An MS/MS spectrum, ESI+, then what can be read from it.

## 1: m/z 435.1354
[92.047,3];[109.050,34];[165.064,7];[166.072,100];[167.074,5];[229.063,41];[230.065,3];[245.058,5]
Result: [2M+Na]+ of C7H14N2O3S; best candidate, uncertain: Aldicarb sulfoxide, CNC(=O)ON=CC(C)(C)[S+](C)[O-]. Likely class: Organic carbonic acids and derivatives. Another ion of the same compound would help confirm this. Eluted at 117 s.
Assigned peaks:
  109.050 = C3H9O4+
  165.064 = C6H10N2NaO2+
  229.063 = C7H14N2NaO3S+
  245.058 = C7H14N2NaO4S+

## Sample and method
Instrument: maXis
Method: LC-MS/MS, qTOF maXis II HD
Run type: standard
Material: pesticide standard mix 2
Title: Pesticide standards on the qTOF Maxis II HD in positive and negative ionisation mode. Collected for the EU project 3D-Plant2Cells
